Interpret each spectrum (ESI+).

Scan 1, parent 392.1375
69.0705[15.6](C5H9+)  79.0548[11.8](C6H7+)  81.0706[13.8](C6H9+)  93.0709[9.6](C7H9+)  97.0657[15.5](C6H9O+)  99.0447[10.5](C5H7O2+)  101.0607[11.9](C5H9O2+)  107.0867[9.6](C8H11+)  123.0816[21.5](C8H11O+)  135.0454[9.6](C8H7O2+)  145.0298[9.4](C9H5O2+)  147.0455[100.0](C9H7O2+)  177.0561[40.0](C10H9O3+)  189.0563[30.5](C11H9O3+)  191.0353[21.4](C10H7O4+)  195.0669[27.1](C10H11O4+)  207.0673[10.2](C11H11O4+)  293.2138[28.0]
Annotation: C19H22NO8+; most likely C19H18O8 as [M+NH4]+. No structure assigned. Estimated probability 0.86. tR 4.9 min.

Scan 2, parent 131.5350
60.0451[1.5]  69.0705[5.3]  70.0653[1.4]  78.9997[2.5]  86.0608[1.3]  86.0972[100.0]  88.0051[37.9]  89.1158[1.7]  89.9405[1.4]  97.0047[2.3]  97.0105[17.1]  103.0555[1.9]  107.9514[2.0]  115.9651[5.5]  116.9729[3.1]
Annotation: Unassigned. tR 5.0 min.

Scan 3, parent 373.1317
71.0134[8.7](C3H3O2+)  95.0501[9.2](C6H7O+)  107.0500[19.5](C7H7O+)  135.0454[13.1](C8H7O2+)  146.0380[9.2]  147.0455[11.5](C9H7O2+)  149.0615[7.5](C9H9O2+)  150.0687[8.0]  151.0405[100.0](C8H7O3+)  153.0562[9.3](C8H9O3+)  161.0610[8.0](C10H9O2+)  167.0717[9.7](C9H11O3+)  177.0562[16.0](C10H9O3+)  178.0641[50.8]  195.0670[13.8](C10H11O4+)  196.0749[46.2]  203.0726[7.5](C12H11O3+)  221.0831[8.5](C12H13O4+)
Annotation: C20H21O7+; most likely C20H20O7 as [M+H]+. No structure assigned. Estimated probability 0.89. tR 5.0 min.
Possible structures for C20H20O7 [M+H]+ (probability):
- COc1cc(C(=O)C(CO)Oc2ccc(C=CC=O)cc2OC)ccc1O (in silico) (0.18)
- other (0.82)

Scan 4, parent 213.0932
67.0551[8.3](C5H7+)  79.0547[5.9](C6H7+)  88.0763[33.3]  91.0550[60.3](C7H7+)  93.0706[9.8](C7H9+)  107.0501[17.3](C7H7O+)  107.0863[8.5]  109.0658[9.6](C7H9O+)  119.0503[100.0](C8H7O+ (C6H6O lost))  123.9536[6.6]  129.0705[9.1](C10H9+ (C4H4O2 lost))  137.0613[11.4](C8H9O2+ (C6H4 lost))  152.0633[6.0]  153.0926[5.8]  167.0877[8.5](C13H11+ (CH2O2 lost))  185.0976[9.3](C13H13O+ (CO lost))  195.0826[9.7](C14H11O+ (H2O lost))  213.0928[64.4](precursor)
Annotation: Best ion formula, uncertain: C14H13O2+. A better scan would help confirm this. Estimated probability 0.82. tR 4.9 min.
Possible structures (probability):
- stilbene-4,4'-diol, Oc1ccc(C=Cc2ccc(O)cc2)cc1 as [M+H]+ (0.11)
- 2-(hydroxymethyl)-6-[(4-hydroxyphenyl)methyl]phenol, OCc1cccc(Cc2ccc(O)cc2)c1O as [M+H-H2O]+ (0.05)
- OCc1ccc(O)c(Cc2ccc(O)cc2)c1 as [M+H-H2O]+ (0.03)
- other (0.81)

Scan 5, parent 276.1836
59.0499[4.8](C3H7O+)  69.0706[20.5](C5H9+)  97.0658[8.1](C6H9O+)  107.0868[11.2](C8H11+)  109.1022[10.4](C8H13+)  111.0815[15.4](C7H11O+)  137.0974[13.0](C9H13O+)  149.1337[18.5](C11H17+)  153.1288[26.6](C10H17O+)  177.1289[48.3](C12H17O+ (CH9NO4 lost))  195.1398[100.0](C12H19O2+ (CH7NO3 lost))  213.1506[39.9](C12H21O3+ (CH5NO2 lost))  223.1346[14.7](C13H19O3+ (2 H2O + NH3 lost))  239.7426[6.0]  241.1080[6.4]  241.1450[7.8](C13H21O4+ (H2O + NH3 lost))  259.1554[12.5](C13H23O5+ (NH3 lost))
Annotation: C13H26NO5+; most likely C13H22O5 as [M+NH4]+. No structure assigned. A better scan would help confirm this. Estimated probability 0.73. tR 5.0 min.

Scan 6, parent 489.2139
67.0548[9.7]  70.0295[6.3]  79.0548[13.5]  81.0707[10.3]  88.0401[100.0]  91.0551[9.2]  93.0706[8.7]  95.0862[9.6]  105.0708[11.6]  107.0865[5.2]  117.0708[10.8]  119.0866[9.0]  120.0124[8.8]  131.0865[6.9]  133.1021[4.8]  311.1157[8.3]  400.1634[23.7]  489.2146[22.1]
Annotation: Fragments with one fitting formula: 107.0865 C8H11+, 95.0862 C7H11+, 93.0706 C7H9+, 88.0401 C3H6NO2+, 81.0707 C6H9+, 70.0295 C3H4NO+, 67.0548 C5H7+. tR 5.2 min.

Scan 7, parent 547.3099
67.0549[5.9](C5H7+)  81.0706[7.5](C6H9+)  91.0548[4.5](C7H7+)  93.0708[16.4](C7H9+)  95.0864[15.9](C7H11+)  105.0708[9.6](C8H9+)  107.0865[9.2](C8H11+)  109.1021[5.2](C8H13+)  121.1022[6.8](C9H13+)  126.0230[45.8](C2H8NO3S+)  135.1178[5.8](C10H15+)  145.1026[9.6](C11H13+)  147.1183[6.9](C11H15+)  159.1186[5.0]  323.2404[5.2]  369.2424[4.6]  387.2557[57.7]  512.2720[100.0](C26H42NO7S+ (H2O + NH3 lost))
Annotation: Best ion formula, uncertain: C26H47N2O8S+. Another ion of the same compound would help confirm this. Estimated probability 0.73. tR 5.2 min.

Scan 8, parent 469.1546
91.0550[6.1](C7H7+)  110.0718[6.4]  119.0504[23.3](C8H7O+)  122.0376[3.0]  137.0610[100.0](C8H9O2+)  147.0453[53.4](C9H7O2+)  153.0182[4.4](C7H5O4+)  165.0202[7.0](C8H5O4+)  177.0203[8.8](C9H5O4+)  178.1003[3.4]  179.0720[45.3](C10H11O3+)  180.1032[4.6]  197.0829[5.8](C10H13O4+)  203.0727[3.6]  301.0738[11.6](C16H13O6+)  313.0749[7.7](C17H13O6+)
Annotation: C25H25O9+; most likely C25H24O9 as [M+H]+. No structure assigned. Estimated probability 0.83. tR 5.0 min.

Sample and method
Sample origin: Mus musculus
Instrument: Q Exactive
Study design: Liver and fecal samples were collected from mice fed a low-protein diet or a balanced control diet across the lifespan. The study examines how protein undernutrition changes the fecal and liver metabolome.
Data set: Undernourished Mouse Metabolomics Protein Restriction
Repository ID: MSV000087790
